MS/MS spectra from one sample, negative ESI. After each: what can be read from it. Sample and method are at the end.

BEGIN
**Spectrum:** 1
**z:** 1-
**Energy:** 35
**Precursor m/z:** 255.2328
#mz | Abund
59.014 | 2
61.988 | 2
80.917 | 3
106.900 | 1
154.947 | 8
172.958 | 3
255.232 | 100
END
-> Best ion formula, uncertain: C16H31O2-. This scan alone may not settle the call. It comes off at 187 s.

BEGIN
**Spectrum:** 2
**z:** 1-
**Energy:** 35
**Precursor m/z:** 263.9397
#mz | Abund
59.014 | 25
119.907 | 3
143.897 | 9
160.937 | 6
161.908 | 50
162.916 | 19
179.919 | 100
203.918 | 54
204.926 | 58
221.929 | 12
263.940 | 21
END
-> Likely inorganic or metal-containing ion. It comes off at 195 s.

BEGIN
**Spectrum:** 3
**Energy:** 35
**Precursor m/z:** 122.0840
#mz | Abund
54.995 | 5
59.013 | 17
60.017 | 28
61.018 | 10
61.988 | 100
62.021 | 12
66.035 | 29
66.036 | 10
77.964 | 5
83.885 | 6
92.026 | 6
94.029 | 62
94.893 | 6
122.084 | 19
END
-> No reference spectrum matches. No formula scored well. Small ions: 66.035 C4H4N-. It comes off at 214 s.

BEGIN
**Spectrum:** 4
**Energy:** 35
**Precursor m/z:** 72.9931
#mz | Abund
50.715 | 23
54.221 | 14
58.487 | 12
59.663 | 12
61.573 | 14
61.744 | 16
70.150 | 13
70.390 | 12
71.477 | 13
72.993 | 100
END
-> The ion is C2HO3-. This scan alone may not settle the call. It comes off at 191 s.

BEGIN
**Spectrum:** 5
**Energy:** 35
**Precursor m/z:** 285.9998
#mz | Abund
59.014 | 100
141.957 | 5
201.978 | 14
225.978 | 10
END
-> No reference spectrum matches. Ranked ion formulas (unconfirmed): C5H10N3O7P2- (score 0.08, explains 80%). Precursor loses C2H4O2 to 225.978. Small ions: 59.014 C2H3O2-. It comes off at 194 s.

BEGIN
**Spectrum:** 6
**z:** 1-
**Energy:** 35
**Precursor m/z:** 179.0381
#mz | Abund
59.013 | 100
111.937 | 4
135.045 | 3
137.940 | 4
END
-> Best ion formula, uncertain: C6H11O4S-. It comes off at 228 s.

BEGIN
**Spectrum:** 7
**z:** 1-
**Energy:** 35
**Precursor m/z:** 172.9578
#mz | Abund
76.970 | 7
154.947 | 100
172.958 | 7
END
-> Likely inorganic or metal-containing ion. It comes off at 197 s.

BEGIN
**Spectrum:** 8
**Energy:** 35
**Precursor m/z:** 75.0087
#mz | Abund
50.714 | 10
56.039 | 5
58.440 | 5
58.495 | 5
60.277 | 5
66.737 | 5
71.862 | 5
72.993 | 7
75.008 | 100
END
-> The ion is C2H3O3-. This scan alone may not settle the call. It comes off at 226 s.

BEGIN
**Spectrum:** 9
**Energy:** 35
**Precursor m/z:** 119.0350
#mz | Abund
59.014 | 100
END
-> The ion is C4H7O4-. The spectrum may be mixed. It comes off at 226 s.

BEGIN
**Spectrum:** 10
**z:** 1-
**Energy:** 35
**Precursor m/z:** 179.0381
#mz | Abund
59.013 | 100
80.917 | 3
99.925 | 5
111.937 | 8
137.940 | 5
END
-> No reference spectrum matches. Ranked ion formulas (unconfirmed): C6H11O4S- (score 0.18, explains 33%). Small ions: 59.013 C2H3O2-. It comes off at 198 s.

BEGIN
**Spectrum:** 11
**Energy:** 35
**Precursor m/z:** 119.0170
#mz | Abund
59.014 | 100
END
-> Likely formula C4H8O2S ([M-H]-, ion C4H7O2S-). It comes off at 230 s.
Ranked candidates for C4H8O2S [M-H]-: 3-(Methylthio)propionic acid, CSCCC(=O)O, p=0.21 | 2-sulfanylethyl acetate, CC(=O)OCCS, p=0.03 | something else, p=0.76

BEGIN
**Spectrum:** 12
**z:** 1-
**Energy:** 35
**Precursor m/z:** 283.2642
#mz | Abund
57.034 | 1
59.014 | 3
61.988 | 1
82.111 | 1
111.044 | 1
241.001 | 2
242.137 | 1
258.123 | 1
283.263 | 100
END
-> Best ion formula, uncertain: C18H35O2-. It comes off at 218 s.

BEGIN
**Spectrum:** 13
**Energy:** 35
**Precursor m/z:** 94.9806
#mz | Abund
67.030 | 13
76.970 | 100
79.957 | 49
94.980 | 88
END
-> Likely inorganic or metal-containing ion. It comes off at 236 s.

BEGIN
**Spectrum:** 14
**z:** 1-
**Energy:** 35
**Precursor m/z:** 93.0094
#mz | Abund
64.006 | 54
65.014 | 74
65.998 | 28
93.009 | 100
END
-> Tentatively 2-(hydroxymethylidene)propanedinitrile, N#CC(C#N)=CO (C4H2N2O, [M-H]-). It comes off at 202 s.
Ranked candidates for C4H2N2O [M-H]-: 2-(hydroxymethylidene)propanedinitrile, N#CC(C#N)=CO, p=0.52 | something else, p=0.48

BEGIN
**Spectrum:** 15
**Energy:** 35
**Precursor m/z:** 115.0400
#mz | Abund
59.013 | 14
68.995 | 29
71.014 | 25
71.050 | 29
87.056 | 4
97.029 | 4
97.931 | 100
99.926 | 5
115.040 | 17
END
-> The ion is C5H7O3-. The spectrum may be mixed. It comes off at 194 s.

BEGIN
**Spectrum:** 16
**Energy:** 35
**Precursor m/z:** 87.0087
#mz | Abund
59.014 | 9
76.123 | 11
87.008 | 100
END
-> The ion is C3H3O3-. This scan alone may not settle the call. It comes off at 226 s.

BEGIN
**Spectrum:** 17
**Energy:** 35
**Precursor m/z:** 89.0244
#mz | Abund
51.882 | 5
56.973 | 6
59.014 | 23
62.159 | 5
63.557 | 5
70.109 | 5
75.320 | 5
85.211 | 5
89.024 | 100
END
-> The ion is C3H5O3-. This scan alone may not settle the call. It comes off at 226 s.

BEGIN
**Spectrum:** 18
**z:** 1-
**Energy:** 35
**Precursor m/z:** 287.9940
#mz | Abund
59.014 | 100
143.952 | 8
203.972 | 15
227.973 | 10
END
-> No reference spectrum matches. Ranked ion formulas (unconfirmed): C8H6N3O7S- (score 0.11, explains 96%); C8H8N3O5P2- (score 0.09, explains 96%). Small ions: 59.014 C2H3O2-. It comes off at 210 s.

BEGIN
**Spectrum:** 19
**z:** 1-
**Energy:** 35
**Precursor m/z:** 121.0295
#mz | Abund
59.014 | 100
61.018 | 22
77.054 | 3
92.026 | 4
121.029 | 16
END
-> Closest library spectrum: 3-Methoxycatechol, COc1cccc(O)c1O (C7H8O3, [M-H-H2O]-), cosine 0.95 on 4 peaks; too weak to name it. No formula scored well. It comes off at 221 s.

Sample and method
Source: Homo sapiens
Acquired on: Thermo Orbitrap Fusion Lumos Tribrid
Sample: material: pre-infusion CD19 CAR-T cells; method: HILIC negative mode; clinical group: leukemia; outcome: Short term responders; sample source: CAR-T cells
Project: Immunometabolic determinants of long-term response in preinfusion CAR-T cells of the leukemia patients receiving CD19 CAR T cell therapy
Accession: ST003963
